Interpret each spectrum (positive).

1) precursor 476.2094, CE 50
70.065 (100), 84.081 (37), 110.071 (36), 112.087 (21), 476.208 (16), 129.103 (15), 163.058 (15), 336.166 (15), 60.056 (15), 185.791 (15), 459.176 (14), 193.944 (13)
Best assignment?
Small ions: 112.087 C5H10N3+, 110.071 C5H8N3+, 84.081 C5H10N+, 70.065 C4H8N+. Candidate ion formulas, none certain: C17H30N7O9+ (72% of fragment height). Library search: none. Observed at 852 s.

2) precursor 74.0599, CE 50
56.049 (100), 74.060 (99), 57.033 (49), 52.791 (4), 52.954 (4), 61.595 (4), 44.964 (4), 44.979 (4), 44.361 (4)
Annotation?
Ion formula C3H8NO+; adduct and structure open. May be an in-source fragment. Confidence 1.00. Observed at 851 s.
Annotated peaks: 56.049 = C3H6N+ (loss of H2O); 57.033 = C3H5O+ (loss of NH3); 74.060 = C3H8NO+ precursor

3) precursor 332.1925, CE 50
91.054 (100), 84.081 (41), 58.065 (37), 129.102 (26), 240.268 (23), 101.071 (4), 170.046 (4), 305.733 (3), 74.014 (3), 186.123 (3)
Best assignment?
Candidate ion formulas, none certain: C13H26N5O5+ (76% of fragment height). The first would be C13H25N5O5 as [M+H]+. If C13H26N5O5+: main product ions: 129.102 C6H13N2O+, 101.071 C4H9N2O+, 91.054 C7H7+, 84.081 C5H10N+, 58.065 C3H8N+. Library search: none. The spectrum may be mixed. Observed at 852 s.

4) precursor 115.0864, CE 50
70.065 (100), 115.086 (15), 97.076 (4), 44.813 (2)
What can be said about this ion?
Ion formula C5H11N2O+; adduct and structure open. Class: Carboxylic acids and derivatives. Confidence 1.00. Observed at 853 s.
Structure candidates, most likely first: 27% 3-aminopiperidin-2-one, NC1CCCNC1=O as [M+H]+; 27% Ornithine, NCCCC(N)C(=O)O as [M+H-H2O]+; 7% prolinamide, NC(=O)C1CCCN1 as [M+H]+; 39% other
Annotated peaks: 70.065 = C4H8N+ (loss of CH3NO); 97.076 = C5H9N2+ (loss of H2O); 115.086 = C5H11N2O+ precursor

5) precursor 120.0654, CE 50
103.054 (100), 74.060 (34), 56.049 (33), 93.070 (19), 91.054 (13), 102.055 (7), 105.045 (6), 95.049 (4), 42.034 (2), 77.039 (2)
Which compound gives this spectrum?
Ion formula C4H10NO3+; adduct and structure open. Observed at 852 s.

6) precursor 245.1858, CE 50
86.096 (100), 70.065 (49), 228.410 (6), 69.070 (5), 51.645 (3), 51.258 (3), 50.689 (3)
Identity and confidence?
Ion C12H25N2O3+, likely [M+H]+ of C12H24N2O3; structure open. Class: Carboxylic acids and derivatives. Confidence 0.94. Observed at 851 s.
Annotated peaks: 69.070 = C5H9+; 70.065 = C4H8N+; 86.096 = C5H12N+

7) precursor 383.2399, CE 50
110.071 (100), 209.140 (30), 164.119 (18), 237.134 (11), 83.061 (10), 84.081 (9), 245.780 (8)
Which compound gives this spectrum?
Small ions: 164.119 C9H14N3+, 110.071 C5H8N3+, 84.081 C5H10N+, 83.061 C4H7N2+. No formula scored well. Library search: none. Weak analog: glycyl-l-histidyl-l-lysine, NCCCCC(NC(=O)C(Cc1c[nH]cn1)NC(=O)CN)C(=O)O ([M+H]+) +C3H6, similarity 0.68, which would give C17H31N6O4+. Observed at 854 s.

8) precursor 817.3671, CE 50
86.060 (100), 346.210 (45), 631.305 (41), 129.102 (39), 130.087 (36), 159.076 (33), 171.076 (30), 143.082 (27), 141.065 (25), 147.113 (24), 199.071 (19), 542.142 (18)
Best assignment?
Best ion formula, uncertain: C32H53N10O15+. Confidence 0.73. Observed at 852 s.
Annotated peaks: 86.060 = C4H8NO+; 129.102 = C6H13N2O+; 130.087 = C6H12NO2+; 141.065 = C6H9N2O2+; 143.082 = C6H11N2O2+; 147.113 = C6H15N2O2+; 159.076 = C6H11N2O3+; 171.076 = C7H11N2O3+; 199.071 = C8H11N2O4+; 346.210 = C15H24N9O+; 542.142 = C14H24N9O14+

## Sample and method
Source: Escherichia coli
Instrument: Thermo Orbitrap Exploris 240
Time: 2 h
Strain: clinical isolate
Material: culture supernatant
Dose: 4x MIC
Study: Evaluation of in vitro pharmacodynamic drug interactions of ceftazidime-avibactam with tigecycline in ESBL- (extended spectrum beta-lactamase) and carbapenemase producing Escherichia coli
